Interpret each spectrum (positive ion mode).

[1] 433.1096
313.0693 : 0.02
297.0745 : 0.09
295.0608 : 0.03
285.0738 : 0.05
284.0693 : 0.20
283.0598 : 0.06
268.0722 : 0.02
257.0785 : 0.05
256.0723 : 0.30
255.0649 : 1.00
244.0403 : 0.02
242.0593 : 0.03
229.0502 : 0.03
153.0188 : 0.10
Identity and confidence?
Best ion formula, uncertain: C21H21O10+. Eluted at 3.3 min.
Fragment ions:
  297.0745 C17H13O5+
  283.0598 C16H11O5+
  255.0649 C15H11O4+
  153.0188 C7H5O4+

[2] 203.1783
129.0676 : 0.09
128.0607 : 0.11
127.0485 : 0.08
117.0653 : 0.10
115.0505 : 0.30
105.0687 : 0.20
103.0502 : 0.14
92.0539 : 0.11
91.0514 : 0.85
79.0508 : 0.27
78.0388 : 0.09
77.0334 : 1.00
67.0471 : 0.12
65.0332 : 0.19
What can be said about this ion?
Best ion formula, uncertain: C15H23+. Much of the strong signal is not assigned to this ion. Eluted at 4.0 min.

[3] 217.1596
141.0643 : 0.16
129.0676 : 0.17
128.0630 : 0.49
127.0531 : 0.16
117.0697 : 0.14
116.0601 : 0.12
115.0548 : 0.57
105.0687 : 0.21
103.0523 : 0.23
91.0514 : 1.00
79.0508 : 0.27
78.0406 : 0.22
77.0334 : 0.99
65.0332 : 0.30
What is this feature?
Formula: undetermined. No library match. Eluted at 4.0 min.

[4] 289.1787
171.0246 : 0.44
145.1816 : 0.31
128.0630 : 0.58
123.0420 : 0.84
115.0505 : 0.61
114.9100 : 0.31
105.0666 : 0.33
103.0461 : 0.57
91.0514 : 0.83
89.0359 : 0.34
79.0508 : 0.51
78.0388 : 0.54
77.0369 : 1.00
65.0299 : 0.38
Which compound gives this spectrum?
Best ion formula, uncertain: C18H25O3+. Much of the strong signal is not assigned to this ion. Eluted at 4.0 min.

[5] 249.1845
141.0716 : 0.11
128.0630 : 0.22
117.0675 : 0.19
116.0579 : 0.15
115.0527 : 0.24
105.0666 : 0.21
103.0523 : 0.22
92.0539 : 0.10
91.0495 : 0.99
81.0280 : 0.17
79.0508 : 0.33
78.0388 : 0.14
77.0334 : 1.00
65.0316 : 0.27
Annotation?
Best ion formula, uncertain: C16H25O2+. Much of the strong signal is not assigned to this ion. Eluted at 4.1 min.

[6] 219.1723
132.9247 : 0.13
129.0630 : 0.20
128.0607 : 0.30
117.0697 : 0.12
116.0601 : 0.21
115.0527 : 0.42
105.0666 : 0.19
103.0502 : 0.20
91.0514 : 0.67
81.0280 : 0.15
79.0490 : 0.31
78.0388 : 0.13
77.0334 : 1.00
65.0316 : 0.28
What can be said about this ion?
Best ion formula, uncertain: C15H23O+. Much of the strong signal is not assigned to this ion. Eluted at 4.1 min.

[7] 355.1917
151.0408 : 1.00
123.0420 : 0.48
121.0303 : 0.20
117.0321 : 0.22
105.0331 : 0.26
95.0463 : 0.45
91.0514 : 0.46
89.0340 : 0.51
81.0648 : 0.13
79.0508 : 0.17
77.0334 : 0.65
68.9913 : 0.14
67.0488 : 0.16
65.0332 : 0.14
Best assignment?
Formula: undetermined. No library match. Eluted at 4.2 min.

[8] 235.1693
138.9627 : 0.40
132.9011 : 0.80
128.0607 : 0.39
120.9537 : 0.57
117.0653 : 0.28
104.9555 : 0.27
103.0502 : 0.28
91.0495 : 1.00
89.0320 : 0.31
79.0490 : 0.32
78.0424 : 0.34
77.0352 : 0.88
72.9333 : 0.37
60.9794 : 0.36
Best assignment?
Formula: undetermined. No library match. Eluted at 4.2 min.

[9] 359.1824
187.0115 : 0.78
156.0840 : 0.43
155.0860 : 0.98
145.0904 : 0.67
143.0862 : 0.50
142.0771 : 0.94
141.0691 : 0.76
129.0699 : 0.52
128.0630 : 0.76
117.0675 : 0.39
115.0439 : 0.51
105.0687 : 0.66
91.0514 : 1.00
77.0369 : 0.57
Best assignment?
Best ion formula, uncertain: C21H27O5+. Much of the strong signal is not assigned to this ion. Eluted at 4.3 min.

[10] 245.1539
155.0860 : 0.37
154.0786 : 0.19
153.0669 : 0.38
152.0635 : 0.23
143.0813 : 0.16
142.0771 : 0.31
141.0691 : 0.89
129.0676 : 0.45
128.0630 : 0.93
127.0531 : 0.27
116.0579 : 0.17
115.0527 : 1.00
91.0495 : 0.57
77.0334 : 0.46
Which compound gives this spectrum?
Best ion formula, uncertain: C16H21O2+. Much of the strong signal is not assigned to this ion. Eluted at 4.3 min.

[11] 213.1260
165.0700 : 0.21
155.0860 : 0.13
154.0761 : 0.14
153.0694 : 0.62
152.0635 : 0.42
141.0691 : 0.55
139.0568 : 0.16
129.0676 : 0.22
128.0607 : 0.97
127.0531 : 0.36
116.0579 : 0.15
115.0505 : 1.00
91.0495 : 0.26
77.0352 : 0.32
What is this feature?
Ion C15H17O+, likely [M+H]+ of C15H16O; structure open. Eluted at 4.3 min.
Fragment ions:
  165.0700 C13H9+ loss of C2H8O
  155.0860 C12H11+ loss of C3H6O
  153.0694 C12H9+ loss of C3H8O
  141.0691 C11H9+ loss of C4H8O
  127.0531 C10H7+ loss of C5H10O

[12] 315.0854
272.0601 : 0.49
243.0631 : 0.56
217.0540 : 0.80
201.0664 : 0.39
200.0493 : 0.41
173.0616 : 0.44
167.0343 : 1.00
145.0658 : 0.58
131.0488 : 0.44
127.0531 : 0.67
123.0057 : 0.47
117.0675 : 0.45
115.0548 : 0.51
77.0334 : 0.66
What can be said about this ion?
Formula: undetermined. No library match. Eluted at 4.5 min.

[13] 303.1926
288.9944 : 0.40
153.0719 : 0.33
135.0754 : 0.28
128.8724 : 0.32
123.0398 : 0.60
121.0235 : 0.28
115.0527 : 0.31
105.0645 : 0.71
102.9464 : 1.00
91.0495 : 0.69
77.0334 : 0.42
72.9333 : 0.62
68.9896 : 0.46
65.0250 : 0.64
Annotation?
Formula: undetermined. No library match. Eluted at 4.6 min.

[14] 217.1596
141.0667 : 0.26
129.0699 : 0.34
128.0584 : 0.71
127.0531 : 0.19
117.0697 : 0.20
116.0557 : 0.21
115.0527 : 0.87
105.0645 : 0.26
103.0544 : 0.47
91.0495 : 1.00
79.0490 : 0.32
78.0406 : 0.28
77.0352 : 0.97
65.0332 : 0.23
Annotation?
Formula: undetermined. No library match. Eluted at 4.6 min.

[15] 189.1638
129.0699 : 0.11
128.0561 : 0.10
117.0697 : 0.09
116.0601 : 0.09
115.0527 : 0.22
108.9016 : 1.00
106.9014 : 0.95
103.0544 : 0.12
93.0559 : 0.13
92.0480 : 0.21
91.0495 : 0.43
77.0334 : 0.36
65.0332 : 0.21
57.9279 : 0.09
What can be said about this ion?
Formula: undetermined. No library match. Eluted at 4.6 min.

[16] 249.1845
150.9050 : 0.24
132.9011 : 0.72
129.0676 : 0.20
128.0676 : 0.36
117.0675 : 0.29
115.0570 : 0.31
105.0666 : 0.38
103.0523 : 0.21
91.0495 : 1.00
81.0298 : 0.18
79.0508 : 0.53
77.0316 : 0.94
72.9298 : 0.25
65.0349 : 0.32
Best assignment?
Best ion formula, uncertain: C16H25O2+. Much of the strong signal is not assigned to this ion. Eluted at 4.7 min.

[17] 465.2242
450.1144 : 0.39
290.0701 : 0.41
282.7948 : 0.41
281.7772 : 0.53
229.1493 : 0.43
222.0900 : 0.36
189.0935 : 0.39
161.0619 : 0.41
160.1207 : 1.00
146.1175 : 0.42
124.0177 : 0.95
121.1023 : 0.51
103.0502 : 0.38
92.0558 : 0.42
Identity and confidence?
Formula: undetermined. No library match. Eluted at 4.8 min.

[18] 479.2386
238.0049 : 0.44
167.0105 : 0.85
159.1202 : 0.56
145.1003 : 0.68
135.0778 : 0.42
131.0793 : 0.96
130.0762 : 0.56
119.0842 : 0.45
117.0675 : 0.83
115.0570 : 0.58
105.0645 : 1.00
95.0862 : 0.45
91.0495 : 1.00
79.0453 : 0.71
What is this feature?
Best ion formula, uncertain: C27H36NaO6+. This scan alone may not settle the call. Much of the strong signal is not assigned to this ion. Eluted at 5.5 min.

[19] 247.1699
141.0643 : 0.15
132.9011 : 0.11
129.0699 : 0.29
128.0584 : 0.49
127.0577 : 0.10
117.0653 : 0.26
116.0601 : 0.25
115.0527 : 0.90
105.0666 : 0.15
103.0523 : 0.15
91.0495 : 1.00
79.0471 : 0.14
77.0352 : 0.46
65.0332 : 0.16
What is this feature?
Formula: undetermined. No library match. Eluted at 5.6 min.

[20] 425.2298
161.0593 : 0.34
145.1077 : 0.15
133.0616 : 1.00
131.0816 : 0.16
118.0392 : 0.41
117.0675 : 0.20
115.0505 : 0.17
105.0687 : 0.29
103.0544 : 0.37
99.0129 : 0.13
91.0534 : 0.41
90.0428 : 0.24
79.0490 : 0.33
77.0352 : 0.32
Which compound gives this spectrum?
Formula: undetermined. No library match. Eluted at 5.7 min.

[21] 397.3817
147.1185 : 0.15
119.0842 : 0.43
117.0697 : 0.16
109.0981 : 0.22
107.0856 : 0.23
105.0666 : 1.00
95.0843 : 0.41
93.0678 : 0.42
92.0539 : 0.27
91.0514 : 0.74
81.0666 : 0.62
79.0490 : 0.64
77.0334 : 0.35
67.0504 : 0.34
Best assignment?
Formula: undetermined. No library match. Eluted at 5.9 min.

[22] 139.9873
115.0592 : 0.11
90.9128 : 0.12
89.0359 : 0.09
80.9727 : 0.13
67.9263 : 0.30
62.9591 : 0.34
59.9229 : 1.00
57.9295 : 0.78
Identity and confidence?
Reads as inorganic or metal-containing ion. This scan alone may not settle the call. Eluted at 6.0 min.

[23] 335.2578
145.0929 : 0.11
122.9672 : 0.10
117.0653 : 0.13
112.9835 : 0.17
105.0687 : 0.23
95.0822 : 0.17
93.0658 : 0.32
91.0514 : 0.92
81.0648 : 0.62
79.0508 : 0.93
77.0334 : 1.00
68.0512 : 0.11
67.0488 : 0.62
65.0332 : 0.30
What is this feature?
Ion C21H35O3+, likely [M+H]+ of C21H34O3; structure open. Much of the strong signal is not assigned to this ion. Eluted at 6.0 min.

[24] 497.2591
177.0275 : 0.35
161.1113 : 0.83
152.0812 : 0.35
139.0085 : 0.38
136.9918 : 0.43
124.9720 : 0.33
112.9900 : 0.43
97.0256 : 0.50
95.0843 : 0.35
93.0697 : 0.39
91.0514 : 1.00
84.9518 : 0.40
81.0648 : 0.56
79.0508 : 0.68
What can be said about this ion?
Formula: undetermined. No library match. Eluted at 6.0 min.

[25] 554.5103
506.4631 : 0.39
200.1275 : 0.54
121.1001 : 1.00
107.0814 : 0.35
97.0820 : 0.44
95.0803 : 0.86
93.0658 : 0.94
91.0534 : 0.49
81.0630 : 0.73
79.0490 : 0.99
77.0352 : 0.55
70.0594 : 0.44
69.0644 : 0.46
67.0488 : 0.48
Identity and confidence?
Best ion formula, uncertain: C34H68NO4+. Much of the strong signal is not assigned to this ion. Eluted at 6.1 min.

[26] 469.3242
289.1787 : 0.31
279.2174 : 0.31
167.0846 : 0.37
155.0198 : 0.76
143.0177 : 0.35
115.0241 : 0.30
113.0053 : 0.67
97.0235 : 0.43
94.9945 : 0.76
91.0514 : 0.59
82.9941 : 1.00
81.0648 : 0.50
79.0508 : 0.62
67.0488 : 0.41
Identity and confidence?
Best ion formula, uncertain: C28H46NaO4+. This ion alone may not settle the call. Much of the strong signal is not assigned to this ion. Eluted at 6.1 min.

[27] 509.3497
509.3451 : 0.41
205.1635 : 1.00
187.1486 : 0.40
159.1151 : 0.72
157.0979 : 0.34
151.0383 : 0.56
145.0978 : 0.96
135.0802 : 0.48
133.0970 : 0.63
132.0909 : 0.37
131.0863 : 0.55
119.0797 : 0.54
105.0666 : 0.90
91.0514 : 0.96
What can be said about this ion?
Formula: undetermined. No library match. Eluted at 6.1 min.

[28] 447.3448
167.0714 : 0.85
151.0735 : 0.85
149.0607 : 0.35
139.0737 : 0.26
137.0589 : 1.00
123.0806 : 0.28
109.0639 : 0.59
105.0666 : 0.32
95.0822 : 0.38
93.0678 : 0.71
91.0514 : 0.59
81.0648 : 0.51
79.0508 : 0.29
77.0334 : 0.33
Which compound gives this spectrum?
Best ion formula, uncertain: C28H47O4+. Eluted at 6.2 min.
Fragment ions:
  167.0714 C9H11O3+
  149.0607 C9H9O2+
  137.0589 C8H9O2+
  123.0806 C8H11O+
  109.0639 C7H9O+

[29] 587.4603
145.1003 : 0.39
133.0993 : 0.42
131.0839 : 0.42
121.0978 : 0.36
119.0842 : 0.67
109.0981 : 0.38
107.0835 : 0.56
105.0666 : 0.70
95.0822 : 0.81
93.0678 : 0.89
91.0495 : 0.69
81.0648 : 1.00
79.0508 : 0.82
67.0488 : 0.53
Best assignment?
Formula: undetermined. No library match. Eluted at 6.2 min.

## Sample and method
Sample origin: Tasmannia piperita
Mass spectrometer: Xevo G2 XS Tof
Preparation in this study: Plant extract analysed by UPLC-QTOF (Xevo G2 XS) in data-dependent acquisition mode.
Method: collision energy ramp 45-60 V
Material: plant extract
Project: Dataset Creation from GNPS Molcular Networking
